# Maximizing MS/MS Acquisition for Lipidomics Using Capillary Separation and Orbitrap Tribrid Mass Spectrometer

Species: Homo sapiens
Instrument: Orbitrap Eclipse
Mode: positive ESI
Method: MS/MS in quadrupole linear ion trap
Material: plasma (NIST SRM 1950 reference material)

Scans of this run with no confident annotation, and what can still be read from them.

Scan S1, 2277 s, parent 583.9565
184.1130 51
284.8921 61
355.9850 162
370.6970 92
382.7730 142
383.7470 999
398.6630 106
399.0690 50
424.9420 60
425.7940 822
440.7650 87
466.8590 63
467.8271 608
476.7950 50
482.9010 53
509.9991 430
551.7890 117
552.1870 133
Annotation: Likely inorganic or metal-containing ion.

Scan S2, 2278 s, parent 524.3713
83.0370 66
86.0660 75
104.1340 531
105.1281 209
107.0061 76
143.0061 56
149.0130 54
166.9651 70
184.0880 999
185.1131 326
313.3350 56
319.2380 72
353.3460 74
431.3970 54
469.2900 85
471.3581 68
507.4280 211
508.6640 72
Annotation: Ion formula probably C26H55NO7P+. Some main peaks are unassigned, so the spectrum may be mixed.

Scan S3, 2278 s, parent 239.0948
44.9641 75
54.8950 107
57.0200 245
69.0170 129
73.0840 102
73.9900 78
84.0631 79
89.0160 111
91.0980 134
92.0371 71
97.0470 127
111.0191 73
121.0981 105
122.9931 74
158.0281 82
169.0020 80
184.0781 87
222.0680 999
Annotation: Mass differences fit NH3 to 222.0680.

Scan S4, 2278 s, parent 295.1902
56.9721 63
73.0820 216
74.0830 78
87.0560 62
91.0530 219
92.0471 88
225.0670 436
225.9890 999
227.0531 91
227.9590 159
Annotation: Likely siloxane background ion. A better scan would help confirm this.

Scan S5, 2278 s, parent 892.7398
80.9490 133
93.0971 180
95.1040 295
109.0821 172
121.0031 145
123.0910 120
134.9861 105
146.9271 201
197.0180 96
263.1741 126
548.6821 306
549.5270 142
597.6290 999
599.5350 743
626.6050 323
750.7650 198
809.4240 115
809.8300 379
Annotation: The ion is C57H98NO6+.

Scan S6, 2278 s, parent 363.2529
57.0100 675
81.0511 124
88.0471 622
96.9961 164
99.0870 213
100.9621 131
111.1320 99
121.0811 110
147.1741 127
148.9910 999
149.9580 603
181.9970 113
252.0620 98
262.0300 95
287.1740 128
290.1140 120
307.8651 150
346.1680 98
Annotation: The ion is C22H35O4+. A better scan would help confirm this. Some main peaks are unassigned, so the spectrum may be mixed.

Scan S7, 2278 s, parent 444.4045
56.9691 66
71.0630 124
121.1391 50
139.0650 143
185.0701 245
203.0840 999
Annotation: The ion is C26H54NO4+. A better scan would help confirm this.

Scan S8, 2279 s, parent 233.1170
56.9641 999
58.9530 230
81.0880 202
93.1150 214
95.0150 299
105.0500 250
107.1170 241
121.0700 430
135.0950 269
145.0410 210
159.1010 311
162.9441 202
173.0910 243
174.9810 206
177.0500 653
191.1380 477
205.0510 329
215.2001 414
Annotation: Unassigned.

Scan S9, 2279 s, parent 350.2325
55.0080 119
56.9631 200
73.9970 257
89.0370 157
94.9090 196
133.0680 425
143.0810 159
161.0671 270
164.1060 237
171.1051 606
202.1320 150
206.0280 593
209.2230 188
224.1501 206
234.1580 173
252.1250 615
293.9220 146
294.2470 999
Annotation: Ion formula probably C20H32NO4+. Some main peaks are unassigned, so the spectrum may be mixed.

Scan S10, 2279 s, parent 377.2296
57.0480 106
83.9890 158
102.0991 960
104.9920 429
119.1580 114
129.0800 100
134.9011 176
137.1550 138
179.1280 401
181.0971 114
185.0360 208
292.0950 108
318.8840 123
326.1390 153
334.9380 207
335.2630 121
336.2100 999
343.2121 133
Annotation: Ion formula probably C20H34NaO5+. Some main peaks are unassigned, so the spectrum may be mixed.

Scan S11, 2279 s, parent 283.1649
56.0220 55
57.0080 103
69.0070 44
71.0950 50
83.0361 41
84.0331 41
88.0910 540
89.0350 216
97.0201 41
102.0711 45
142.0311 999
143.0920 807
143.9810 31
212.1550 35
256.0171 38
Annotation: Ion formula probably C14H23N2O4+. A better scan would help confirm this. Some main peaks are unassigned, so the spectrum may be mixed.

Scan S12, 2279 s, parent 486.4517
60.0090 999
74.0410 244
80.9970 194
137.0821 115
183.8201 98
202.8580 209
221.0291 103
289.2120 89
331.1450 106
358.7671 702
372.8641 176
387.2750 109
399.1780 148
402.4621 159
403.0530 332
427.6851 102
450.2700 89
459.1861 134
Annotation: Ion formula probably C29H60NO4+.

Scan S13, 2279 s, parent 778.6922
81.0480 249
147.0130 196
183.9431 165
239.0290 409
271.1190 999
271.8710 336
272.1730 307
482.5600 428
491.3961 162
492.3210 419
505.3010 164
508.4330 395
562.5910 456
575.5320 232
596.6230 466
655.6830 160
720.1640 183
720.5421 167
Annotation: Ion formula probably C48H92NO6+. Some main peaks are unassigned, so the spectrum may be mixed.

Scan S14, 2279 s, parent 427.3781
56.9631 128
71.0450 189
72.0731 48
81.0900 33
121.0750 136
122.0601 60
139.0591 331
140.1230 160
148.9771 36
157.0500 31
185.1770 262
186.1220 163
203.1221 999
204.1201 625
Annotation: The ion is C26H51O4+. A better scan would help confirm this. Some main peaks are unassigned, so the spectrum may be mixed.

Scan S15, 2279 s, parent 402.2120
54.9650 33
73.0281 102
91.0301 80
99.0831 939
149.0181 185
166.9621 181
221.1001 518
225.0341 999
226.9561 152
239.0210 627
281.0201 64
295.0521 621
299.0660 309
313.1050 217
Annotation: Likely siloxane background ion. A better scan would help confirm this.

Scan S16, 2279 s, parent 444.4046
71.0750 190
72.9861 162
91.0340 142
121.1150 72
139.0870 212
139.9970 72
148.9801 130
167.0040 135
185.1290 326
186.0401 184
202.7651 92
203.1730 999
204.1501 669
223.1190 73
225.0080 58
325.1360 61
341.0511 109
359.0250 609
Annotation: Ion formula probably C26H54NO4+. Some main peaks are unassigned, so the spectrum may be mixed.

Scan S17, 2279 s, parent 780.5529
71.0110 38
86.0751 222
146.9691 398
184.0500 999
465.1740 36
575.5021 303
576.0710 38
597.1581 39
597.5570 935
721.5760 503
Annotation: Likely the lipid PC 34:2 (C42H80NO8P, [M+Na]+). This ion alone may not settle the call.
Peak formulas, by exact mass: 575.5021 C37H67O4+

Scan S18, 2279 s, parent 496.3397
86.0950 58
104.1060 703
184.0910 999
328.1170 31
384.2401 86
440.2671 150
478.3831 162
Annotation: The ion is C24H51NO7P+. Some main peaks are unassigned, so the spectrum may be mixed.

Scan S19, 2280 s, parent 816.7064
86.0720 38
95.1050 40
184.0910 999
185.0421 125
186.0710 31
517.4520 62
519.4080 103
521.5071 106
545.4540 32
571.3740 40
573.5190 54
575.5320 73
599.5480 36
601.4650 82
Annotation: Ion formula probably C51H94NO6+. Some main peaks are unassigned, so the spectrum may be mixed.

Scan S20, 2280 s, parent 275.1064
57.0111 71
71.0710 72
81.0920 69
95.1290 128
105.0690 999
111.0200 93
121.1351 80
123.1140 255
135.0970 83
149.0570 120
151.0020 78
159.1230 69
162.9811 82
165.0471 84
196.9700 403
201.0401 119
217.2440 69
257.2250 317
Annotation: No confident match or formula.

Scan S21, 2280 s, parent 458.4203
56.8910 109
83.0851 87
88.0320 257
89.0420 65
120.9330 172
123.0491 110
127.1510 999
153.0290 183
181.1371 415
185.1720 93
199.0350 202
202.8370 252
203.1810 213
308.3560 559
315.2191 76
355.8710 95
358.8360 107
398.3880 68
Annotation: Unknown.

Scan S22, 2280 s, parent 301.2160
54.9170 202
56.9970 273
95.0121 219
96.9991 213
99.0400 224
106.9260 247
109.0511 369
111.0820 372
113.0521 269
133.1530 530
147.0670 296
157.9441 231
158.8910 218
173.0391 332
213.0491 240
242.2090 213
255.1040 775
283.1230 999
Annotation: No confident match or formula.

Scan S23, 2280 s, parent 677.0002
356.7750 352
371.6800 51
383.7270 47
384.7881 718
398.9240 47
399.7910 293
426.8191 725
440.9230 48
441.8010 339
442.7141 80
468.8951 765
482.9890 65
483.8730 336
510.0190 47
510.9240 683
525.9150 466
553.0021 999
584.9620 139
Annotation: Likely inorganic or metal-containing ion.

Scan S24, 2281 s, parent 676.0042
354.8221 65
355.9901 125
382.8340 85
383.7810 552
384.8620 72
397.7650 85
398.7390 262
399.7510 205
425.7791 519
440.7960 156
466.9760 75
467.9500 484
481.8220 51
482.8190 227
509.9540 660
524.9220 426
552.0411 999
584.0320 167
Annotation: Likely inorganic or metal-containing ion.

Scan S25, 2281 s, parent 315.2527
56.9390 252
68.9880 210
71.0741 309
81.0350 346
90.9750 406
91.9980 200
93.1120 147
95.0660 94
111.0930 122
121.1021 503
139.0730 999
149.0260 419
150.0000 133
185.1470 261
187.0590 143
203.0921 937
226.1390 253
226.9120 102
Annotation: The ion is C18H35O4+. A better scan would help confirm this. Some main peaks are unassigned, so the spectrum may be mixed.
